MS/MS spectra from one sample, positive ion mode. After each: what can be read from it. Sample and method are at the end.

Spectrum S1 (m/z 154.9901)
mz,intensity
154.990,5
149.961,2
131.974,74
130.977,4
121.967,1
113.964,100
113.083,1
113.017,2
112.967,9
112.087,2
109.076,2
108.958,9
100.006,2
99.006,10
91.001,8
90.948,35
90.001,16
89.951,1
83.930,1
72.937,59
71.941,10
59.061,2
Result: Reads as inorganic or metal-containing ion. (p = 0.80). tR 7.5 min.

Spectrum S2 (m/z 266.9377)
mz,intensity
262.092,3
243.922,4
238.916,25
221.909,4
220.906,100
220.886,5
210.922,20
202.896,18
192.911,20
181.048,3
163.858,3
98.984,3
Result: Reads as inorganic or metal-containing ion. (p = 0.80). tR 7.6 min.

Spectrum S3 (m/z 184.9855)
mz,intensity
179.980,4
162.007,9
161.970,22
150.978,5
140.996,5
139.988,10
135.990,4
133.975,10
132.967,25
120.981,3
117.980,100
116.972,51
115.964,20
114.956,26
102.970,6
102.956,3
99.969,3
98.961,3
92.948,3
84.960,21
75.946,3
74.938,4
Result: Reads as inorganic or metal-containing ion. (p = 0.80). tR 7.6 min.

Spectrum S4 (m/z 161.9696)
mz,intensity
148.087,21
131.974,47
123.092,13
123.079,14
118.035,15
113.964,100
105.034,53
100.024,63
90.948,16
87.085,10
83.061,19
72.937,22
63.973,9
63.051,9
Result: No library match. No formula scored well. tR 7.6 min.

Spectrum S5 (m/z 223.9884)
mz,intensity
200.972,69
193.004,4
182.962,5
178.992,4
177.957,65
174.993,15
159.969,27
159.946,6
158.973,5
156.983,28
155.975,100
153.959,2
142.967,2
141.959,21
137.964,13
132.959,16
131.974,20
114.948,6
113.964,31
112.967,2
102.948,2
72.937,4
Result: Reads as inorganic or metal-containing ion. (p = 0.80). tR 7.6 min.

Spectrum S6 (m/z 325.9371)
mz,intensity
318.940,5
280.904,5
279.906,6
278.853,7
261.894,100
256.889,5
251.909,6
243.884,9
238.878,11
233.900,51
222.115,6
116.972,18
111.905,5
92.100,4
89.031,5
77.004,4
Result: Reads as inorganic or metal-containing ion. (p = 0.80). tR 7.7 min.

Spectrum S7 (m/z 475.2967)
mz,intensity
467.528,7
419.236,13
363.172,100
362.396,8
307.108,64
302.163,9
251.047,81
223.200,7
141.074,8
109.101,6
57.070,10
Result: Tentatively bis(2,4-ditert-butylphenyl) hydrogen phosphate, CC(C)(C)c1ccc(OP(=O)(O)Oc2ccc(C(C)(C)C)cc2C(C)(C)C)c(C(C)(C)C)c1 (C28H43O4P, [M+H]+). Class: Organic phosphoric acids and derivatives. (p = 0.58). tR 7.7 min.
Candidates for C28H43O4P [M+H]+, with the chance of each: bis(2,4-ditert-butylphenyl) hydrogen phosphate, CC(C)(C)c1ccc(OP(=O)(O)Oc2ccc(C(C)(C)C)cc2C(C)(C)C)c(C(C)(C)C)c1: 0.58 | not listed: 0.42
Fragment ions: m/z 419.236 C24H36O4P+ loss of C4H8 | m/z 363.172 C20H28O4P+ | m/z 307.108 C16H20O4P+ | m/z 251.047 C12H12O4P+ | m/z 109.101 C8H13+ | m/z 57.070 C4H9+

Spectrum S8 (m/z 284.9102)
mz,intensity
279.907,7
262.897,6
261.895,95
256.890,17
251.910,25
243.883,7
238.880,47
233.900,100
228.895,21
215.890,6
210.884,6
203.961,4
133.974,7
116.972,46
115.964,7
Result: Reads as inorganic or metal-containing ion. (p = 0.80). tR 7.7 min.

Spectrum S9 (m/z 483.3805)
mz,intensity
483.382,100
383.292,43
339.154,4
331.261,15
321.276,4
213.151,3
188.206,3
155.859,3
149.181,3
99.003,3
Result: Best ion formula, uncertain: C30H52NaO3+. (p = 0.73). tR 7.7 min.
Candidates for C30H52O3 [M+Na]+, with the chance of each: Protopanaxadiol, CC(C)=CCCC(C)(O)C1CCC2(C)C1C(O)CC1C3(C)CCC(O)C(C)(C)C3CCC12C: 0.14 | Panaxadiol, CC1(C)CCCC(C)(C2CCC3(C)C2C(O)CC2C4(C)CCC(O)C(C)(C)C4CCC23C)O1: 0.05 | not listed: 0.81
Fragment ions: m/z 483.382 C30H52NaO3+ precursor | m/z 383.292 C24H40NaO2+ | m/z 331.261 C20H36NaO2+ | m/z 321.276 C19H38NaO2+

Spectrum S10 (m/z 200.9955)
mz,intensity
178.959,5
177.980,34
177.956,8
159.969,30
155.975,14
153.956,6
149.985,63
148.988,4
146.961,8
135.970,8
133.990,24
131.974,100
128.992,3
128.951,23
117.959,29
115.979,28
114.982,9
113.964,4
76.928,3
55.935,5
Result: Reads as inorganic or metal-containing ion. (p = 0.80). tR 7.7 min.

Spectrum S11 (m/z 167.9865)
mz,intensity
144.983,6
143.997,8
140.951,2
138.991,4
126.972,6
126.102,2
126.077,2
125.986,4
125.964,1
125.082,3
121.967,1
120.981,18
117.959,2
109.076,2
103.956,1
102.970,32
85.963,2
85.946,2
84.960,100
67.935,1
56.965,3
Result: Reads as inorganic or metal-containing ion. (p = 0.80). tR 7.7 min.

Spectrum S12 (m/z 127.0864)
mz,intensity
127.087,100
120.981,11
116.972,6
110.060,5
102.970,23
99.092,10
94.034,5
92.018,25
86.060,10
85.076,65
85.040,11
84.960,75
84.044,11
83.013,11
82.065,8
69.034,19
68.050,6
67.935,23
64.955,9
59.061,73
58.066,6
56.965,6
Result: Ion C6H11N2O+, likely [M+H]+ of C6H10N2O; structure open. (p = 0.87). tR 7.8 min.
Candidates for C6H10N2O [M+H]+, with the chance of each: 2,4-dimethyl-4,5-dihydro-1H-pyrimidin-6-one, CC1=NC(C)CC(=O)N1: 0.40 | 1,4-dimethyl-4,5-dihydropyrimidin-6-one, CC1CC(=O)N(C)C=N1: 0.05 | not listed: 0.55
Fragment ions: m/z 127.087 C6H11N2O+ precursor | m/z 110.060 C6H8NO+ loss of NH3 | m/z 99.092 C5H11N2+ loss of CO | m/z 86.060 C4H8NO+ loss of C2H3N | m/z 85.076 C4H9N2+ loss of C2H2O | m/z 85.040 C3H5N2O+ loss of C3H6 | m/z 84.044 C4H6NO+ loss of C2H5N | m/z 82.065 C5H8N+ loss of CH3NO | m/z 69.034 C4H5O+ loss of C2H6N2 | m/z 68.050 C4H6N+ loss of C2H5NO | m/z 59.061 C2H7N2+ loss of C4H4O | m/z 58.066 C3H8N+ loss of C3H3NO

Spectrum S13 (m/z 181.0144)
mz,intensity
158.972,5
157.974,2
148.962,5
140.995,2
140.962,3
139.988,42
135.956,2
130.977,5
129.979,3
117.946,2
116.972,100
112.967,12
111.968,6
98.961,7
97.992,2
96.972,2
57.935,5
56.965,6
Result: Reads as inorganic or metal-containing ion. (p = 0.80). tR 7.8 min.

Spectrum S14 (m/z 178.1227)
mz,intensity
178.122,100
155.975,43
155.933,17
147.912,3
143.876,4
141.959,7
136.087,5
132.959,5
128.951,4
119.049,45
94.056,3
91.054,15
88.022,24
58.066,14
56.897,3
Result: Composition C11H16NO+; not identified further. tR 7.8 min.

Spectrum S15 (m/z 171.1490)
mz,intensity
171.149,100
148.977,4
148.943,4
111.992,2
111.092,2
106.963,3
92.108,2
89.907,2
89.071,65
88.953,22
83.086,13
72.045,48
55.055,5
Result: Ion C9H19N2O+, likely [M+H]+ of C9H18N2O; structure open. (p = 0.89). tR 7.8 min.
Candidates for C9H18N2O [M+H]+, with the chance of each: 3-Cyclohexyl-1,1-dimethylurea, CN(C)C(=O)NC1CCCCC1: 0.28 | not listed: 0.72
Fragment ions: m/z 171.149 C9H19N2O+ precursor | m/z 89.071 C3H9N2O+ loss of C6H10 | m/z 83.086 C6H11+ loss of C3H8N2O | m/z 72.045 C3H6NO+ loss of C6H13N | m/z 55.055 C4H7+

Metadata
Organism: Rattus norvegicus
Mass spectrometer: maXis
Method: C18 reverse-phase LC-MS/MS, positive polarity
Material: feces
Study: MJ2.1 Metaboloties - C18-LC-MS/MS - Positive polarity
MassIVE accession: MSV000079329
